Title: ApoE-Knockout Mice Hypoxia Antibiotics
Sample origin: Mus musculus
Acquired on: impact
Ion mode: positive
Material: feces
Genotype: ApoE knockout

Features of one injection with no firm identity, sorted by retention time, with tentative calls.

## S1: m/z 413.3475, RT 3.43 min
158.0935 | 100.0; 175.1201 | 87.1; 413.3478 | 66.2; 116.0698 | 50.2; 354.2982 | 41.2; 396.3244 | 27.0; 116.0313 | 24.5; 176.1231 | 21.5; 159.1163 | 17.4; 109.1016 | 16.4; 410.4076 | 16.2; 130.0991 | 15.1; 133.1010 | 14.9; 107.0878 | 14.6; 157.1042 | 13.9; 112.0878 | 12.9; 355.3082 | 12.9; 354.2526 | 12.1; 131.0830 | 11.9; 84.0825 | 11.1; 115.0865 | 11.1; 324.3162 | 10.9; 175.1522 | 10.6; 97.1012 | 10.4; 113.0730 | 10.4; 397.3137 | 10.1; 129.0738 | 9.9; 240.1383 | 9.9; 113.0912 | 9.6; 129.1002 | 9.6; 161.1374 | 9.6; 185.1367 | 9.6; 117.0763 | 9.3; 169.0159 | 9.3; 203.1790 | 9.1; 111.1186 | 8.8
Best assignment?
Likely C16:0 N-Acyl Arginine, CCCCCCCCCCCCCCCC(=O)NC(CCCN=C(N)N)C(=O)O or a close isomer (C22H44N4O3, [M+H]+). Likely class: Carboxylic acids and derivatives.
Possible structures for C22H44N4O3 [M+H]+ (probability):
C16:0 N-Acyl Arginine, CCCCCCCCCCCCCCCC(=O)NC(CCCN=C(N)N)C(=O)O: 24%
other: 76%
Peaks:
97.1012 C7H13+
109.1016 C8H13+
112.0878 C5H10N3+
115.0865 C5H11N2O+
116.0698 C5H10NO2+
133.1010 C10H13+
159.1163 C12H15+
203.1790 C15H23+
413.3478 C22H45N4O3+ (precursor)

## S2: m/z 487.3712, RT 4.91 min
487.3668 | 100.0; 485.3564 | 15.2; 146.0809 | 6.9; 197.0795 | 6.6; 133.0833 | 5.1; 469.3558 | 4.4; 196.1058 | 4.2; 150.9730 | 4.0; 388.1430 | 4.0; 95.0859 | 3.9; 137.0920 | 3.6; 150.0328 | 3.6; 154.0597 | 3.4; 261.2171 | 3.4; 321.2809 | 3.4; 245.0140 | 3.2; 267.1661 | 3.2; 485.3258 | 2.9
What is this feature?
Fragments with one fitting formula: 146.0809 C6H12NO3+, 95.0859 C7H11+. No confident formula. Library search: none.

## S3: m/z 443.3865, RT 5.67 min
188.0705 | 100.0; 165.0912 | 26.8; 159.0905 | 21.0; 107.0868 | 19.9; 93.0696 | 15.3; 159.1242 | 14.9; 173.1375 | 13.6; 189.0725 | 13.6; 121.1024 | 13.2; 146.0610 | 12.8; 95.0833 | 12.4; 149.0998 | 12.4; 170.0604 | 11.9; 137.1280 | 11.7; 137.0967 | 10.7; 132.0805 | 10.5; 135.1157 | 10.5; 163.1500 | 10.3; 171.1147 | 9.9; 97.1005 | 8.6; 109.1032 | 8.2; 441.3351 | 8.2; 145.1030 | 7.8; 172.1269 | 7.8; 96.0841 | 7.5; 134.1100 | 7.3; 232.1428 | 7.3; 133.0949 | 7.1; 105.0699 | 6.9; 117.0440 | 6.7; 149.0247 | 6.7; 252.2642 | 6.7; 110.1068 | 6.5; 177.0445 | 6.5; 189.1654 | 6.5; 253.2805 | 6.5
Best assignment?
Fragments with one fitting formula: 159.1242 C6H15N4O+, 137.0967 C9H13O+, 132.0805 C9H10N+, 105.0699 C8H9+, 93.0696 C7H9+. No confident formula. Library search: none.

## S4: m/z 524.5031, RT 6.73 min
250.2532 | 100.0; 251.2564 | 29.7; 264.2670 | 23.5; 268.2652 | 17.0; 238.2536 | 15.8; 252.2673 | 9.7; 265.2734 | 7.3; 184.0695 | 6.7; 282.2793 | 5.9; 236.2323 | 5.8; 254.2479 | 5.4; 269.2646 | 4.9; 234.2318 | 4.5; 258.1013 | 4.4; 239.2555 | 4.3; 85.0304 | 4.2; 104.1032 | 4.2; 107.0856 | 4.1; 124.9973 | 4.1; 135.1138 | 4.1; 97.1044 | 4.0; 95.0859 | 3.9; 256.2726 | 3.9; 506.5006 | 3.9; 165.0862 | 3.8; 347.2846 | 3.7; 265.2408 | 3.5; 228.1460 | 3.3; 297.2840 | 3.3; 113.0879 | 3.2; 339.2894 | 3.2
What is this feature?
Likely formula C33H65NO3 ([M+H]+, ion C33H66NO3+). This scan alone may not settle the call.
Peaks:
107.0856 C8H11+
238.2536 C16H32N+
250.2532 C17H32N+
254.2479 C16H32NO+
282.2793 C18H36NO+

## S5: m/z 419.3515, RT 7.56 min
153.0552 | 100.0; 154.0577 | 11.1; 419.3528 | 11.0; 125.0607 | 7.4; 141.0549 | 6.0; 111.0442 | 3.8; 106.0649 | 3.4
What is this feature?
Fragments with one fitting formula: 153.0552 C8H9O3+, 141.0549 C7H9O3+. No confident formula. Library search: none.

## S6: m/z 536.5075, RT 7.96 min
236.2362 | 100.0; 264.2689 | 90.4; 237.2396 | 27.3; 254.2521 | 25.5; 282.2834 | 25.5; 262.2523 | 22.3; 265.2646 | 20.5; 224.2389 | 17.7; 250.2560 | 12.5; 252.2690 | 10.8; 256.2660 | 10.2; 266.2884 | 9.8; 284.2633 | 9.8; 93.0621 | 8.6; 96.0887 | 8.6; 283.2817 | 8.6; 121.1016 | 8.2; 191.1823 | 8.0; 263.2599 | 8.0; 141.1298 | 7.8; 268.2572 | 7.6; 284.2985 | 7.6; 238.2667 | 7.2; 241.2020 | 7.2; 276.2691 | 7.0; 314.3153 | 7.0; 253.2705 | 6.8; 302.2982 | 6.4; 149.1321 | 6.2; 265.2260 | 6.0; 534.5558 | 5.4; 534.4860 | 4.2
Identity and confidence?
Fragments with one fitting formula: 149.1321 C11H17+, 121.1016 C9H13+. No confident formula. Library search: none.
